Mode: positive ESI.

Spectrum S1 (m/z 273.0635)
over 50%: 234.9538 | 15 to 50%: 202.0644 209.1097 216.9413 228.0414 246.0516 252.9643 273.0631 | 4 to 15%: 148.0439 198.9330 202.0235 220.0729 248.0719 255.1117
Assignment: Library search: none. No formula scored well. Mass differences fit HCN to 246.0516, CH3NO to 228.0414. Eluted at 3.1 min.

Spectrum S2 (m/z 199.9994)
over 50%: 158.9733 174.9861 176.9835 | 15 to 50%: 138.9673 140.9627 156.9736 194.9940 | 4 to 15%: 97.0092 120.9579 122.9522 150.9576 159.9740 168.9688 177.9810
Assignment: Reads as inorganic or metal-containing ion. Estimated probability 0.80. Eluted at 3.3 min.

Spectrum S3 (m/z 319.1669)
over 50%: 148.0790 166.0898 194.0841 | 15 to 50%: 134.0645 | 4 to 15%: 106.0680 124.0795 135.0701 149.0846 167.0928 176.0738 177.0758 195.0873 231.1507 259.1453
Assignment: The ion is C17H23N2O4+. A better scan would help confirm this. Some main peaks are unassigned, so the spectrum may be mixed. Eluted at 4.1 min.

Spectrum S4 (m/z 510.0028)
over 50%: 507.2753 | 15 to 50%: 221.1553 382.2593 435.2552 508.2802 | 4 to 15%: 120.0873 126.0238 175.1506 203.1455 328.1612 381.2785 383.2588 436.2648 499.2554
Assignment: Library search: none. No formula scored well. Eluted at 4.2 min.

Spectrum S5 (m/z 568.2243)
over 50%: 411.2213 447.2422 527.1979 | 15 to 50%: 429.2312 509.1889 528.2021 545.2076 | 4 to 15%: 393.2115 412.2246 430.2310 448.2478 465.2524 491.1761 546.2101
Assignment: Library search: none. Candidate ion formulas, none certain: C27H38NO10S+ 0.16. Eluted at 4.9 min.

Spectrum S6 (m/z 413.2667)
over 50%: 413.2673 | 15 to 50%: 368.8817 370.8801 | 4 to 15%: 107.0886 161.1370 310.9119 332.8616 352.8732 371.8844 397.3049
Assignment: The ion is C24H38NaO4+. A better scan would help confirm this. Eluted at 5.8 min.

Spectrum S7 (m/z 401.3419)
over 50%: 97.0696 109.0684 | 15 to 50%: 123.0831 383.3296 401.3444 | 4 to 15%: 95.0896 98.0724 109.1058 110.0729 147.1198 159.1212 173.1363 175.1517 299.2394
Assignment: Ion C27H45O2+, likely [M+H]+ of C27H44O2; structure open. Some main peaks are unassigned, so the spectrum may be mixed. Eluted at 8.2 min.

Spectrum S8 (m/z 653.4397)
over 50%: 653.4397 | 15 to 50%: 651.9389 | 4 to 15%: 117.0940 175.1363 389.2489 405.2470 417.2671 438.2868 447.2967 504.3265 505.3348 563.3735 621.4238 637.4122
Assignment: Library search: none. No formula scored well. Eluted at 10.1 min.

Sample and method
Organism or sample type: Mus musculus
MS platform: impact
Study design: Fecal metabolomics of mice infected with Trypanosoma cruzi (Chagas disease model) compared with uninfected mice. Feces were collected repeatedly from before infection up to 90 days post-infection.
Latitude and longitude as deposited: 32.84 N, 117.26 W
Time: day 14 post-infection
Material: feces
Extract: 50% methanol
Health: Chagas disease (infected)
Infection phase: post
Treatment: Trypanosoma cruzi infection (CL+Luc)
Method: LC-MS C18 positive ESI, maXis Impact
